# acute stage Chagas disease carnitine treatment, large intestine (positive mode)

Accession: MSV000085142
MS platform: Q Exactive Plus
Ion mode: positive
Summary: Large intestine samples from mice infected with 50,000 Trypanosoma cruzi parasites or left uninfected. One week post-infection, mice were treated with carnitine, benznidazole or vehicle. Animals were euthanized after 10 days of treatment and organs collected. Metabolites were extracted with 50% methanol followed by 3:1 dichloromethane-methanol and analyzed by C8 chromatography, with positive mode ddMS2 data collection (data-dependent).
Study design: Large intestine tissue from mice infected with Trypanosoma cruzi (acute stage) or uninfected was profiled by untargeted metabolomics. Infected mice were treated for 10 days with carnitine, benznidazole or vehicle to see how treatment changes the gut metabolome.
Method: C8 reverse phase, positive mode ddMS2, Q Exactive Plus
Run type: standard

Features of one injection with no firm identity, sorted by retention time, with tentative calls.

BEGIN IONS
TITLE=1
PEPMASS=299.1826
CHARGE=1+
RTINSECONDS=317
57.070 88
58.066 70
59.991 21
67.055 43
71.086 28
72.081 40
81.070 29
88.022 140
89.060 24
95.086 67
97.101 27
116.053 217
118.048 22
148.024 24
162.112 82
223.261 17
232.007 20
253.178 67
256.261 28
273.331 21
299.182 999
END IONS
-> Mass differences fit CH2O2 to 253.178. Fragments with one fitting formula: 97.101 C7H13+, 95.086 C7H11+, 89.060 C4H9O2+, 81.070 C6H9+, 72.081 C4H10N+, 71.086 C5H11+, 67.055 C5H7+, 58.066 C3H8N+, 57.070 C4H9+. No formula scored well. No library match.

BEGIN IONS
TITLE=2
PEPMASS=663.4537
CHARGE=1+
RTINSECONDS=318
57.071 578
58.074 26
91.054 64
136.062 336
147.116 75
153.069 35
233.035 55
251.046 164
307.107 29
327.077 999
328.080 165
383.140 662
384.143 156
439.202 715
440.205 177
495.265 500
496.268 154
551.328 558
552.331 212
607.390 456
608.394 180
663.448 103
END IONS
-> Mass differences fit C4H8 to 607.390. Fragments with one fitting formula: 147.116 C11H15+, 91.054 C7H7+, 57.071 C4H9+. No formula scored well. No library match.

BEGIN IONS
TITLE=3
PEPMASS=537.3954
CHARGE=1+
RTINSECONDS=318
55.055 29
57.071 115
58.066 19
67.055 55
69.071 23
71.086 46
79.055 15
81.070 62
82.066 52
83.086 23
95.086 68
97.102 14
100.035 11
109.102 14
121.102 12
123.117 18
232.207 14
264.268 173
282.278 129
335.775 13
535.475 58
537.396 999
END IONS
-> Fragments with one fitting formula: 123.117 C9H15+, 121.102 C9H13+, 109.102 C8H13+, 97.102 C7H13+, 95.086 C7H11+, 83.086 C6H11+, 82.066 C5H8N+, 81.070 C6H9+, 79.055 C6H7+, 71.086 C5H11+, 69.071 C5H9+, 67.055 C5H7+, 58.066 C3H8N+, 57.071 C4H9+, 55.055 C4H7+. No formula scored well. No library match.

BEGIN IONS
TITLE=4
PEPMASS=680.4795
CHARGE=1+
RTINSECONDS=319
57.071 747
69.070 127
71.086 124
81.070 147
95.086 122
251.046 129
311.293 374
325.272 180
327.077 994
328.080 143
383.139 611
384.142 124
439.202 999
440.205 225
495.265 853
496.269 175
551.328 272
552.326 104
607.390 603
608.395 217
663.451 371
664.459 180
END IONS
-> Likely Tris(2,4-di-tert-butylphenyl)phosphate, CC(C)(C)c1ccc(OP(=O)(Oc2ccc(C(C)(C)C)cc2C(C)(C)C)Oc2ccc(C(C)(C)C)cc2C(C)(C)C)c(C(C)(C)C)c1 (C42H63O4P, [M+NH4]+). Class: Organic phosphoric acids and derivatives.
Possible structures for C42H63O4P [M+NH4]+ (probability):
  Tris(2,4-di-tert-butylphenyl)phosphate, CC(C)(C)c1ccc(OP(=O)(Oc2ccc(C(C)(C)C)cc2C(C)(C)C)Oc2ccc(C(C)(C)C)cc2C(C)(C)C)c(C(C)(C)C)c1: 0.71
  none of these: 0.29
Annotated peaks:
  57.071 C4H9+
  69.070 C5H9+
  71.086 C5H11+
  81.070 C6H9+
  95.086 C7H11+
  251.046 C12H12O4P+
  327.077 C18H16O4P+
  439.202 C26H32O4P+
  495.265 C30H40O4P+
  551.328 C34H48O4P+
  552.326 C33H47NO4P+
  607.390 C38H56O4P+ loss of C4H11N

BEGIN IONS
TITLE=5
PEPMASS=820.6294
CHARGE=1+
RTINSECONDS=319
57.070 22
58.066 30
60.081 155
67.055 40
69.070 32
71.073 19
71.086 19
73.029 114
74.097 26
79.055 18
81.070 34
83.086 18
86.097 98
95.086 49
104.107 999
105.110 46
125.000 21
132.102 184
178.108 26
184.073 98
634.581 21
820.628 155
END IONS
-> Fragments with one fitting formula: 104.107 C5H14NO+, 86.097 C5H12N+, 73.029 C3H5O2+, 60.081 C3H10N+. No formula scored well. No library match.

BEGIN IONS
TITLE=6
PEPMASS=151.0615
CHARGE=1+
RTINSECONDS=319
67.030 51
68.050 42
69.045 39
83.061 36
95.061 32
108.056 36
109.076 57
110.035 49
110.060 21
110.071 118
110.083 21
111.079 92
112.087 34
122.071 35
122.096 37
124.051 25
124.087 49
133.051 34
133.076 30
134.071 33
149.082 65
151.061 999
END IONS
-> The ion is C6H7N4O+.

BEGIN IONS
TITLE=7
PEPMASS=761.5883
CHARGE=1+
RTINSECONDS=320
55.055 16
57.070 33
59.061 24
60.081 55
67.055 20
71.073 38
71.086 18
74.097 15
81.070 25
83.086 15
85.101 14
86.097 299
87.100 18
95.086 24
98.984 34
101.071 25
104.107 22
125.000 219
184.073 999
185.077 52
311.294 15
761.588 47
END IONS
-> Tentative composition C42H83NO8P+. What was isolated is the M+1 isotope of that ion.

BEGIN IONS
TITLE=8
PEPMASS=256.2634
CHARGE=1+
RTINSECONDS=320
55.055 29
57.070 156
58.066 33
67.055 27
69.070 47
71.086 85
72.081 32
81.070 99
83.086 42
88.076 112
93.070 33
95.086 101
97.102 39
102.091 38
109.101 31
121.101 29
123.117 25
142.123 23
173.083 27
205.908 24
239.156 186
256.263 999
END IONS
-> The ion is C16H34NO+.
Annotated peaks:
  55.055 C4H7+
  57.070 C4H9+
  58.066 C3H8N+
  67.055 C5H7+
  69.070 C5H9+
  71.086 C5H11+
  72.081 C4H10N+
  81.070 C6H9+
  83.086 C6H11+
  88.076 C4H10NO+
  93.070 C7H9+
  95.086 C7H11+
  97.102 C7H13+
  102.091 C5H12NO+
  109.101 C8H13+
  121.101 C9H13+
  123.117 C9H15+
  142.123 C8H16NO+
  256.263 C16H34NO+ precursor

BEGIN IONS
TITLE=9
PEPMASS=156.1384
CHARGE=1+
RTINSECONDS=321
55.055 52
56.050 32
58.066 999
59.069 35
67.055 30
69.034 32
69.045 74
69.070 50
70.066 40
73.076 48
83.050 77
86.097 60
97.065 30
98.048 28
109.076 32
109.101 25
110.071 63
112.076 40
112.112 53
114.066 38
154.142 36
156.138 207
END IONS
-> Likely Triacetonamine, CC1(C)CC(=O)CC(C)(C)N1 (C9H17NO, [M+H]+).
Possible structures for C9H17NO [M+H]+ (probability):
  Triacetonamine, CC1(C)CC(=O)CC(C)(C)N1: 0.82
  none of these: 0.18
Annotated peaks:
  55.055 C4H7+
  58.066 C3H8N+ loss of C6H10O
  69.070 C5H9+ loss of C4H9NO
  70.066 C4H8N+ loss of C5H10O
  83.050 C5H7O+ loss of C4H11N
  86.097 C5H12N+ loss of C4H6O
  112.076 C6H10NO+ loss of C3H8
  112.112 C7H14N+ loss of C2H4O
  156.138 C9H18NO+ precursor

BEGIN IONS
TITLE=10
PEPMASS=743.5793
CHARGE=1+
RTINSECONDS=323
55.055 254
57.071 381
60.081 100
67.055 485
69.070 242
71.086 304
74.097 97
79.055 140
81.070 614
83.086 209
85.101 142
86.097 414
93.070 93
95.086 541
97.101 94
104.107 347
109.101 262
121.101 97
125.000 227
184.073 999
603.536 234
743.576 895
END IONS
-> Tentatively the lipid PC O-34:3 (C42H80NO7P, [M+H]+). What was isolated is the M+1 isotope of that ion.

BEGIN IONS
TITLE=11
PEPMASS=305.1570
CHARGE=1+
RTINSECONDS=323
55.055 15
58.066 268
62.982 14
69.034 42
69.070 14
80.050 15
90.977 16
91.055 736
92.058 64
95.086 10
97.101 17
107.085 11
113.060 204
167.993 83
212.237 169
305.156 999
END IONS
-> Fragments with one fitting formula: 91.055 C7H7+, 69.034 C4H5O+, 58.066 C3H8N+. No formula scored well. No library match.

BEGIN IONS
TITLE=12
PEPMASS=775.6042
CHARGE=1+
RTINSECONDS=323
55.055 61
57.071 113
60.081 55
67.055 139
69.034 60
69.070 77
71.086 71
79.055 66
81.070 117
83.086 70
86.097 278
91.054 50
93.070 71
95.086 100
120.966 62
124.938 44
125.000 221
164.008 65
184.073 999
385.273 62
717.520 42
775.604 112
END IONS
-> Fragments with one fitting formula: 95.086 C7H11+, 93.070 C7H9+, 86.097 C5H12N+, 83.086 C6H11+, 81.070 C6H9+, 79.055 C6H7+, 71.086 C5H11+, 69.070 C5H9+, 69.034 C4H5O+, 67.055 C5H7+, 60.081 C3H10N+, 57.071 C4H9+, 55.055 C4H7+. No formula scored well. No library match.

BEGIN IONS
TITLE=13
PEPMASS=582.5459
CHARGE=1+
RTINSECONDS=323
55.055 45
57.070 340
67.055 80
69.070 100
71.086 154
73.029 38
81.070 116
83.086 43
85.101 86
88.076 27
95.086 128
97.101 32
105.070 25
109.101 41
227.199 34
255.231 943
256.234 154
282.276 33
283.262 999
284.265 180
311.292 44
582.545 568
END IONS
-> Tentative composition C36H72NO4+.

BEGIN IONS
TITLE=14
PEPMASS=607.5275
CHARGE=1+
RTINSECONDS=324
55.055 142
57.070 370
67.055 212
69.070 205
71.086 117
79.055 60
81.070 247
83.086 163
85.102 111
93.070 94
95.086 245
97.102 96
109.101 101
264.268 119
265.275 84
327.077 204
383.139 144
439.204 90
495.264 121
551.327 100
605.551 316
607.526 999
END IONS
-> Fragments with one fitting formula: 109.101 C8H13+, 97.102 C7H13+, 95.086 C7H11+, 93.070 C7H9+, 85.102 C6H13+, 83.086 C6H11+, 81.070 C6H9+, 79.055 C6H7+, 71.086 C5H11+, 69.070 C5H9+, 67.055 C5H7+, 57.070 C4H9+, 55.055 C4H7+. No formula scored well. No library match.

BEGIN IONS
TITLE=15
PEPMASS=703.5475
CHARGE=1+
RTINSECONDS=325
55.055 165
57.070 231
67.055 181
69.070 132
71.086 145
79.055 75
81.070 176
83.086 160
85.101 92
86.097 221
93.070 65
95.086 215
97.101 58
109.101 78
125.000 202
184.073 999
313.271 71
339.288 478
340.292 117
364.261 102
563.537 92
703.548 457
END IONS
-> The ion is C39H77NO7P+. Class: Glycerophospholipids. What was isolated is the M+1 isotope of that ion.

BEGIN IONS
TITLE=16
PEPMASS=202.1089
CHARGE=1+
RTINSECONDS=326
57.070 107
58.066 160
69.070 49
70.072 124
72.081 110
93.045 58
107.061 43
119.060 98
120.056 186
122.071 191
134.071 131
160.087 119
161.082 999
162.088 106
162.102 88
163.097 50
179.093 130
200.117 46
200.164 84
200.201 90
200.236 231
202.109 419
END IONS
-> Tentative composition C10H12N5+. A better scan would help confirm this.
Annotated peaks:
  57.070 C4H9+
  58.066 C3H8N+
  69.070 C5H9+
  93.045 C5H5N2+
  107.061 C6H7N2+ loss of C4H5N3
  119.060 C7H7N2+ loss of C3H5N3
  120.056 C6H6N3+ loss of C4H6N2
  122.071 C6H8N3+ loss of C4H4N2
  134.071 C7H8N3+ loss of C3H4N2
  160.087 C9H10N3+ loss of CH2N2
  161.082 C8H9N4+ loss of C2H3N
  162.102 C9H12N3+ loss of CN2
  163.097 C8H11N4+ loss of C2HN
  202.109 C10H12N5+ precursor

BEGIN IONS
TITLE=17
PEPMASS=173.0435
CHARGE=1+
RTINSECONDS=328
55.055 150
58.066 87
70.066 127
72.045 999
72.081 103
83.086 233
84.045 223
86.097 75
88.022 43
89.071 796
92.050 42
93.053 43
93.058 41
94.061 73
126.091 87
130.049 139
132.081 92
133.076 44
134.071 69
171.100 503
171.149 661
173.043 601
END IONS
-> The ion is C6H6N4NaO+. Another ion of the same compound would help confirm this.

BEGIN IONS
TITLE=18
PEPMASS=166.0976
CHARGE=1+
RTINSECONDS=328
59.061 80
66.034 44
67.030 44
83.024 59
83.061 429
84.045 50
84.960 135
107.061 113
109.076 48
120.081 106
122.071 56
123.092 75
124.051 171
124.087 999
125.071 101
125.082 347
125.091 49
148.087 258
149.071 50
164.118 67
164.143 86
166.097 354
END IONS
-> C8H12N3O+; most likely C8H11N3O as [M+H]+. No structure assigned.
Possible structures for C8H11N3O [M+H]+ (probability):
  N-(2,5-dimethylpyrimidin-4-yl)acetamide, CC(=O)Nc1nc(C)ncc1C (in silico): 0.09
  CC(=O)Nc1cnc(C)nc1C (in silico): 0.04
  CC(=O)Nc1nc(C)cnc1C (in silico): 0.04
  none of these: 0.83
Annotated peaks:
  59.061 C2H7N2+
  66.034 C4H4N+
  67.030 C3H3N2+ loss of C5H9NO
  83.024 C3H3N2O+ loss of C5H9N
  83.061 C4H7N2+ loss of C4H5NO
  84.045 C4H6NO+ loss of C4H6N2
  107.061 C6H7N2+ loss of C2H5NO
  109.076 C6H9N2+ loss of C2H3NO
  122.071 C6H8N3+ loss of C2H4O
  123.092 C7H11N2+ loss of HNCO
  124.051 C5H6N3O+ loss of C3H6
  124.087 C6H10N3+ loss of C2H2O
  125.071 C6H9N2O+ loss of C2H3N
  148.087 C8H10N3+ loss of H2O
  149.071 C8H9N2O+ loss of NH3
  166.097 C8H12N3O+ precursor

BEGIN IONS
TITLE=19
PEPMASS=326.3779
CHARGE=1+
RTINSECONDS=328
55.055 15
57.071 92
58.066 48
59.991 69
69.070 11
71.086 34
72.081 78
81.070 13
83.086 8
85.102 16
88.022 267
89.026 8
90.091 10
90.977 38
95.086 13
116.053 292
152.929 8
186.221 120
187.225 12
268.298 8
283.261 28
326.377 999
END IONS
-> Fragments with one fitting formula: 85.102 C6H13+, 72.081 C4H10N+, 71.086 C5H11+, 58.066 C3H8N+, 57.071 C4H9+, 55.055 C4H7+. No formula scored well. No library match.

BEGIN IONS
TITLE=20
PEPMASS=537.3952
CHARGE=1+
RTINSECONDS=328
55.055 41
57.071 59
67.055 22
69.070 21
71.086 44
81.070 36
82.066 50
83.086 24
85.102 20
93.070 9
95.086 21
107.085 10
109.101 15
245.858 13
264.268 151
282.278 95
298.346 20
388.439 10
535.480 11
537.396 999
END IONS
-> Fragments with one fitting formula: 109.101 C8H13+, 95.086 C7H11+, 93.070 C7H9+, 85.102 C6H13+, 83.086 C6H11+, 82.066 C5H8N+, 81.070 C6H9+, 71.086 C5H11+, 69.070 C5H9+, 67.055 C5H7+, 57.071 C4H9+, 55.055 C4H7+. No formula scored well. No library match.

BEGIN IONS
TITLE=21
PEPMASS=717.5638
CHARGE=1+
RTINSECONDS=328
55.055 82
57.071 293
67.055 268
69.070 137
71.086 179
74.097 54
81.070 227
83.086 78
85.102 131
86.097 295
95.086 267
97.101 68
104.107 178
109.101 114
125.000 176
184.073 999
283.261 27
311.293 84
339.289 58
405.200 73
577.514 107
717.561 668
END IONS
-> Fragments with one fitting formula: 109.101 C8H13+, 104.107 C5H14NO+, 97.101 C7H13+, 95.086 C7H11+, 86.097 C5H12N+, 85.102 C6H13+, 83.086 C6H11+, 81.070 C6H9+, 74.097 C4H12N+, 71.086 C5H11+, 69.070 C5H9+, 67.055 C5H7+, 57.071 C4H9+, 55.055 C4H7+. No formula scored well. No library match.

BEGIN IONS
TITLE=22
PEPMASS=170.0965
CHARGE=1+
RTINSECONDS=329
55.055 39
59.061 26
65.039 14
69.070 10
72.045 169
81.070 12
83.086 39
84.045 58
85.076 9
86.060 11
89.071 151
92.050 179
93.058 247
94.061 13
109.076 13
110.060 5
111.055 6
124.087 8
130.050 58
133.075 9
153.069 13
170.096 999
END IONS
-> The ion is C12H12N+.
